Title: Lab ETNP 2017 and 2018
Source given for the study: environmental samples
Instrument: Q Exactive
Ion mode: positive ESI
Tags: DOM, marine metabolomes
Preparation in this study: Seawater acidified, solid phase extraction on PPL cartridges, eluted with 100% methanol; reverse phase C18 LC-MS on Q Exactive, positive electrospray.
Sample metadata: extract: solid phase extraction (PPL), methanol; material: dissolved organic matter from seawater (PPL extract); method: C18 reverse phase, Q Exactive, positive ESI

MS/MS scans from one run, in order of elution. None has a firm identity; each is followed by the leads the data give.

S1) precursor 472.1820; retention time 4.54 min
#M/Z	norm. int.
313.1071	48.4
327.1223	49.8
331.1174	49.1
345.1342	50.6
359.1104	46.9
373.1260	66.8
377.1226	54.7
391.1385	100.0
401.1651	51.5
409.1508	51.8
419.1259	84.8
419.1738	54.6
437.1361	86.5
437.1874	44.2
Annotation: Likely formula C21H26O11 ([M+NH4]+, ion C21H30NO11+).
Peak assignments: 313.1071 C18H17O5+ (C3H13NO6 lost); 327.1223 C19H19O5+ (C2H11NO6 lost); 331.1174 C18H19O6+ (C3H11NO5 lost); 345.1342 C19H21O6+ (C2H9NO5 lost); 377.1226 C19H21O8+ (C2H9NO3 lost); 391.1385 C20H23O8+ (CH7NO3 lost); 409.1508 C20H25O9+ (CH5NO2 lost)

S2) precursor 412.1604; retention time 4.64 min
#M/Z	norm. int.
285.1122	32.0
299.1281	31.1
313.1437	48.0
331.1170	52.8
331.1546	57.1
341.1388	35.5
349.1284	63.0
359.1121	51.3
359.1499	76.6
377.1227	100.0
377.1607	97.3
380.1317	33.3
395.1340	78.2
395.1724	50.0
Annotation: Likely formula C19H22O9 ([M+NH4]+, ion C19H26NO9+).
Peak assignments: 285.1122 C17H17O4+ (C2H9NO5 lost); 299.1281 C18H19O4+ (CH7NO5 lost); 331.1170 C18H19O6+ (CH7NO3 lost); 349.1284 C18H21O7+ (CH5NO2 lost); 359.1121 C19H19O7+ (2 H2O + NH3 lost); 377.1227 C19H21O8+ (H2O + NH3 lost); 395.1340 C19H23O9+ (NH3 lost)

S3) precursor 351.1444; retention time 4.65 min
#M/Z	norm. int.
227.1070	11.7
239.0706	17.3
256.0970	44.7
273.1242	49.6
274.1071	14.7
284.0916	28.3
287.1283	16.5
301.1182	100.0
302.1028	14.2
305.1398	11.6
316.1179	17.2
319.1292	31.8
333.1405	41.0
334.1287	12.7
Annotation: Ion formula C18H23O7+; adduct and structure open. This scan alone may not settle the call. Some main peaks are unassigned, so the spectrum may be mixed.
